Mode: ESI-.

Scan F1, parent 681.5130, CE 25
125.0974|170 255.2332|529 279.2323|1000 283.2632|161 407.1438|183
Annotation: Candidate ion formulas, none certain: C42H70N2O3P-, score 0.09. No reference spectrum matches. Elutes at 11.2 min.

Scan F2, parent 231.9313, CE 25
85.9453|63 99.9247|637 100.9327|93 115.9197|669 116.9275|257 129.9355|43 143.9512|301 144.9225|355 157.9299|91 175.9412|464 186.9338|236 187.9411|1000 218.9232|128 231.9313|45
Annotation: Likely inorganic or metal-containing ion. Confidence 0.80. Elutes at 11.3 min.

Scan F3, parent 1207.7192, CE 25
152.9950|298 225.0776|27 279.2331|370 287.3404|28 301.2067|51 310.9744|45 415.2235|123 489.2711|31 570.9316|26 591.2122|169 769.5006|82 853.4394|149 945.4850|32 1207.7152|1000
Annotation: Ion formula probably C63H110NaO16P2-. Another ion of the same compound would help confirm this. Confidence 0.73. Elutes at 11.0 min.
Fragment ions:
- 1207.7152 precursor
- 945.4850 C45H80NaO15P2-
- 415.2235 C19H37NaO6P-
- 279.2331 C18H31O2-
- 225.0776 C11H13O5-

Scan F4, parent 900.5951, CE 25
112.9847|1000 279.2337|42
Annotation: Ion formula probably C48H87NO12P-. Another ion of the same compound would help confirm this. Some main peaks are unassigned, so the spectrum may be mixed. Elutes at 11.0 min.

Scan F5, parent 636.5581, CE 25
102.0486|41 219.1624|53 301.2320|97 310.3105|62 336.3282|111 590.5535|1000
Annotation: Composition C39H74NO5-; not identified further. Elutes at 11.3 min.

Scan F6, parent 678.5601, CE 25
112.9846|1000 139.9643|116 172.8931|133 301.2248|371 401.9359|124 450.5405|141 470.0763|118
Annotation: Likely inorganic or metal-containing ion. Confidence 0.65. Elutes at 11.5 min.

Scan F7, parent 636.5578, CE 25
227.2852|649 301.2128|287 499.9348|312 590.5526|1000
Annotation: Composition C39H74NO5-; not identified further. Some main peaks are unassigned, so the spectrum may be mixed. Elutes at 11.5 min.

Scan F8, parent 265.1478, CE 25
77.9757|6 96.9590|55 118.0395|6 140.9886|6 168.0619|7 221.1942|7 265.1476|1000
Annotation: Likely formula C12H26O4S ([M-H]-, ion C12H25O4S-). A better scan would help confirm this. Confidence 0.77. Elutes at 11.5 min.
Ranked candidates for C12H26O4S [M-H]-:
- 0.29 Dodecyl sulfate, CCCCCCCCCCCCOS(=O)(=O)O
- 0.03 dodecan-5-yl hydrogen sulfate, CCCCCCCC(CCCC)OS(=O)(=O)O
- 0.03 dodecan-4-yl hydrogen sulfate, CCCCCCCCC(CCC)OS(=O)(=O)O
- 0.65 none of these
Fragment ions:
- 265.1476 precursor
- 168.0619 C9H12OS-•
- 96.9590 HO4S-

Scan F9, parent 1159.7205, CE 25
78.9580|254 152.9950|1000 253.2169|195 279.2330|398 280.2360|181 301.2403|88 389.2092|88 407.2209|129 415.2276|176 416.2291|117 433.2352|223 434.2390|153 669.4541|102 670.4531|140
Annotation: Likely formula C61H110O16P2 ([M-H]-, ion C61H109O16P2-). Confidence 0.75. Elutes at 10.9 min.
Ranked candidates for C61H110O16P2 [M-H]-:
- 0.09 CCCCCC=CCC=CCCCCCCCC(=O)OCC(COP(=O)(O)OCC(O)COP(=O)(O)OCC(O)COC(=O)CCCCCCCC=CCCCCCC)OC(=O)CCCCCCCC=CCC=CCCCCC
- 0.06 CCCCCC=CCC=CCCCCCCCC(=O)OCC(O)COP(=O)(O)OCC(O)COP(=O)(O)OCC(COC(=O)CCCCCCCC=CCCCCCC)OC(=O)CCCCCCCC=CCC=CCCCCC
- 0.04 CCCCCC=CCC=CCCCCCCCC(=O)OCC(O)COP(=O)(O)OCC(O)COP(=O)(O)OCC(COC(=O)CCCCCCCC=CCC=CCCCCC)OC(=O)CCCCCCCC=CCCCCCC
- 0.81 none of these
Fragment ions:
- 433.2352 C21H38O7P-
- 415.2276 C28H31O3-
- 407.2209 C19H36O7P-
- 389.2092 C19H34O6P-
- 279.2330 C18H31O2-
- 253.2169 C16H29O2-
- 152.9950 C3H6O5P-
- 78.9580 O3P-

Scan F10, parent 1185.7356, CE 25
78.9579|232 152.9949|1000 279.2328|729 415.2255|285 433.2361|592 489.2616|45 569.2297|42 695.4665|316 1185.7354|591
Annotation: Likely formula C63H112O16P2 ([M-H]-, ion C63H111O16P2-). Confidence 0.74. Elutes at 11.2 min.
Ranked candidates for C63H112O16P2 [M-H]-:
- 0.43 CCCCCC=CCC=CCCCCCCCC(=O)OCC(O)COP(=O)(O)OCC(O)COP(=O)(O)OCC(COC(=O)CCCCCCCC=CCC=CCCCCC)OC(=O)CCCCCCCC=CCC=CCCCCC
- 0.15 1,2,2'-trilinoleoyl-,1'-monolysocardiolipin, CCCCCC=CCC=CCCCCCCCC(=O)OCC(COP(=O)(O)OCC(O)COP(=O)(O)OCC(CO)OC(=O)CCCCCCCC=CCC=CCCCCC)OC(=O)CCCCCCCC=CCC=CCCCCC
- 0.42 none of these
Fragment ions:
- 1185.7354 precursor
- 695.4665 C39H68O8P-
- 489.2616 C24H42O8P-
- 433.2361 C21H38O7P-
- 415.2255 C21H36O6P-
- 279.2328 C18H31O2-
- 152.9949 C3H6O5P-

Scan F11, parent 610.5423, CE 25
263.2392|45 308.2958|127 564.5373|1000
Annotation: Composition C37H72NO5-; not identified further. A better scan would help confirm this. Confidence 0.97. Elutes at 11.4 min.
Fragment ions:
- 564.5373 C36H70NO3-
- 308.2958 C20H38NO-

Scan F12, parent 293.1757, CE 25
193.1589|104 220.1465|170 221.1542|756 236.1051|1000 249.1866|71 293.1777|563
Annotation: Candidate ion formulas, none certain: C17H25O4-, score 0.89. Under C17H25O4-: peaks explained: 249.1866 C16H25O2-, 221.1542 C14H21O2-, 193.1589 C13H21O-. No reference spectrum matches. Elutes at 11.3 min.

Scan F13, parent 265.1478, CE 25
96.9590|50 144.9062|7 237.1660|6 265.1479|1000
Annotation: Ion formula probably C12H25O4S-. Elutes at 11.4 min.

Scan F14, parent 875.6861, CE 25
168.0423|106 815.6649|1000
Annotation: Likely the lipid SM 42:1;O3 (C47H95N2O7P, [M+HCOO]-). Confidence 0.85. Elutes at 11.5 min.
Fragment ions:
- 815.6649 C46H92N2O7P-
- 168.0423 C4H11NO4P-

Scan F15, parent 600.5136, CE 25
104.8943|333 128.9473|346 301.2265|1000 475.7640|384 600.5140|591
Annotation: Likely inorganic or metal-containing ion. Confidence 0.65. Elutes at 11.0 min.

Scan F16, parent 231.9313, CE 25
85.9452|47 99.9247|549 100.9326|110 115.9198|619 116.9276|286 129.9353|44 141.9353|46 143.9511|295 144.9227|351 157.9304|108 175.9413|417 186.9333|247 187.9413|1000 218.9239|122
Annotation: Likely inorganic or metal-containing ion. Confidence 0.80. Elutes at 11.4 min.

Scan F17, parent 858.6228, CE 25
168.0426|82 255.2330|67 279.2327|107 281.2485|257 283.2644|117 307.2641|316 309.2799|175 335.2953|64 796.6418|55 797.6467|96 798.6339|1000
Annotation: Composition C47H89NO10P-; not identified further. Elutes at 10.9 min.

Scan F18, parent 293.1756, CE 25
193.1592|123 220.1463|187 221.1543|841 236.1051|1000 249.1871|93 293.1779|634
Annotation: Candidate ion formulas, none certain: C17H25O4-, score 0.81. If right, neutral C15H22O2, [M+CH3COO]-. Under C17H25O4-: main product ions: 221.1543 C14H21O2-, 193.1592 C13H21O-. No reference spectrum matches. Elutes at 10.9 min.

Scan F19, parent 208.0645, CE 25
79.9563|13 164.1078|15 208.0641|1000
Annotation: Ion formula probably C7H14NO4S-. A better scan would help confirm this. Elutes at 11.4 min.

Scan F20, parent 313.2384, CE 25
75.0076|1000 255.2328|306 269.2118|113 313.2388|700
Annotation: Likely formula C18H34O4 ([M-H]-, ion C18H33O4-). Elutes at 11.5 min.

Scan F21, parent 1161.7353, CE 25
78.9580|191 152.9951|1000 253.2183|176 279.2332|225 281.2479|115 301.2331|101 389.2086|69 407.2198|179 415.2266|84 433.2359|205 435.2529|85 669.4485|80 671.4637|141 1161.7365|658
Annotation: Ion formula probably C61H111O16P2-. Confidence 0.59. Elutes at 11.4 min.
Fragment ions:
- 1161.7365 precursor
- 671.4637 C37H68O8P-
- 669.4485 C37H66O8P-
- 435.2529 C28H35O4-
- 433.2359 C21H38O7P-
- 415.2266 C28H31O3-
- 407.2198 C19H36O7P-
- 389.2086 C19H34O6P-
- 281.2479 C18H33O2-
- 279.2332 C18H31O2-
- 152.9951 C3H6O5P-

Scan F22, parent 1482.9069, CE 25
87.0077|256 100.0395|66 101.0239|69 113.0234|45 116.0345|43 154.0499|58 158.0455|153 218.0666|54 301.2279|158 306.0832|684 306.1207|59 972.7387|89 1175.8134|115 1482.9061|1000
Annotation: Formula: undetermined. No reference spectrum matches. Elutes at 11.4 min.

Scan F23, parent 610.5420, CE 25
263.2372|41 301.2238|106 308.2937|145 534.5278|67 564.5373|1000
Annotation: Composition C37H72NO5-; not identified further. A better scan would help confirm this. Confidence 0.97. Elutes at 11.2 min.
Fragment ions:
- 564.5373 C36H70NO3-
- 263.2372 C18H31O-

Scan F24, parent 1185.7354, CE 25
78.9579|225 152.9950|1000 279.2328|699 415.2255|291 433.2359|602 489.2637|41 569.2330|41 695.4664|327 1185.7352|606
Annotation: Likely formula C63H112O16P2 ([M-H]-, ion C63H111O16P2-). Confidence 0.74. Elutes at 11.3 min.
Ranked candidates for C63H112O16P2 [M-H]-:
- 0.43 CCCCCC=CCC=CCCCCCCCC(=O)OCC(O)COP(=O)(O)OCC(O)COP(=O)(O)OCC(COC(=O)CCCCCCCC=CCC=CCCCCC)OC(=O)CCCCCCCC=CCC=CCCCCC
- 0.15 1,2,2'-trilinoleoyl-,1'-monolysocardiolipin, CCCCCC=CCC=CCCCCCCCC(=O)OCC(COP(=O)(O)OCC(O)COP(=O)(O)OCC(CO)OC(=O)CCCCCCCC=CCC=CCCCCC)OC(=O)CCCCCCCC=CCC=CCCCCC
- 0.42 none of these
Fragment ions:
- 1185.7352 precursor
- 695.4664 C39H68O8P-
- 489.2637 C31H37O5-
- 433.2359 C21H38O7P-
- 415.2255 C21H36O6P-
- 279.2328 C18H31O2-
- 152.9950 C3H6O5P-

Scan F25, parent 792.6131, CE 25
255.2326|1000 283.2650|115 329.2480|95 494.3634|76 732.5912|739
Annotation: Tentatively the lipid PC O-34:0 (C42H86NO7P, [M+HCOO]-). Confidence 0.67. Elutes at 11.6 min.
Fragment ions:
- 732.5912 C41H83NO7P-
- 329.2480 C22H33O2-
- 255.2326 C16H31O2-

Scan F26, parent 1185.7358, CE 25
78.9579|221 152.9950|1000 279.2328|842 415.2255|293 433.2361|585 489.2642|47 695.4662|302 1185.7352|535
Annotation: Likely formula C63H112O16P2 ([M-H]-, ion C63H111O16P2-). Confidence 0.74. Elutes at 11.1 min.
Ranked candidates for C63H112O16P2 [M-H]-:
- 0.43 CCCCCC=CCC=CCCCCCCCC(=O)OCC(O)COP(=O)(O)OCC(O)COP(=O)(O)OCC(COC(=O)CCCCCCCC=CCC=CCCCCC)OC(=O)CCCCCCCC=CCC=CCCCCC
- 0.15 1,2,2'-trilinoleoyl-,1'-monolysocardiolipin, CCCCCC=CCC=CCCCCCCCC(=O)OCC(COP(=O)(O)OCC(O)COP(=O)(O)OCC(CO)OC(=O)CCCCCCCC=CCC=CCCCCC)OC(=O)CCCCCCCC=CCC=CCCCCC
- 0.42 none of these
Fragment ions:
- 1185.7352 precursor
- 695.4662 C39H68O8P-
- 489.2642 C31H37O5-
- 433.2361 C21H38O7P-
- 415.2255 C21H36O6P-
- 279.2328 C18H31O2-
- 152.9950 C3H6O5P-

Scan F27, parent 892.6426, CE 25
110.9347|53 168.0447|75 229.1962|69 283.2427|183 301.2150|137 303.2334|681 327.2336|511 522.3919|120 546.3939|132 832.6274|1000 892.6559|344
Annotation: Composition C51H91NO9P-; not identified further. Confidence 1.00. Elutes at 11.4 min.
Fragment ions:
- 546.3939 C29H57NO6P-
- 522.3919 C27H57NO6P-
- 327.2336 C22H31O2-
- 303.2334 C20H31O2-
- 283.2427 C21H31-
- 229.1962 C17H25-
- 168.0447 C11H6NO-

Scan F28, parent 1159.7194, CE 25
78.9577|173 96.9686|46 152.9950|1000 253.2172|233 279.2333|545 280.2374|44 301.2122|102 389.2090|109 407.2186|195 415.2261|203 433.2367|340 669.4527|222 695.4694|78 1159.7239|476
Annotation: Likely formula C61H110O16P2 ([M-H]-, ion C61H109O16P2-). Confidence 0.78. Elutes at 11.1 min.
Ranked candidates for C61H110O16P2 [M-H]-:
- 0.09 CCCCCC=CCC=CCCCCCCCC(=O)OCC(COP(=O)(O)OCC(O)COP(=O)(O)OCC(O)COC(=O)CCCCCCCC=CCCCCCC)OC(=O)CCCCCCCC=CCC=CCCCCC
- 0.06 CCCCCC=CCC=CCCCCCCCC(=O)OCC(O)COP(=O)(O)OCC(O)COP(=O)(O)OCC(COC(=O)CCCCCCCC=CCCCCCC)OC(=O)CCCCCCCC=CCC=CCCCCC
- 0.04 CCCCCC=CCC=CCCCCCCCC(=O)OCC(O)COP(=O)(O)OCC(O)COP(=O)(O)OCC(COC(=O)CCCCCCCC=CCC=CCCCCC)OC(=O)CCCCCCCC=CCCCCCC
- 0.81 none of these
Fragment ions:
- 1159.7239 precursor
- 433.2367 C21H38O7P-
- 415.2261 C21H36O6P-
- 389.2090 C19H34O6P-
- 279.2333 C18H31O2-
- 253.2172 C16H29O2-
- 152.9950 C3H6O5P-
- 96.9686 H2O4P-

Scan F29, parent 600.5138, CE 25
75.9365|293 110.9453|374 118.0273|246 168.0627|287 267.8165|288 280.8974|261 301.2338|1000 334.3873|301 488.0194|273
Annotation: Composition C36H71ClNO3-; not identified further. Another ion of the same compound would help confirm this. Some main peaks are unassigned, so the spectrum may be mixed. Elutes at 11.2 min.

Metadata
MS platform: Thermo Q Exactive Plus Orbitrap
Run type: pooled QC
Method: negative mode, reversed phase C18
Sample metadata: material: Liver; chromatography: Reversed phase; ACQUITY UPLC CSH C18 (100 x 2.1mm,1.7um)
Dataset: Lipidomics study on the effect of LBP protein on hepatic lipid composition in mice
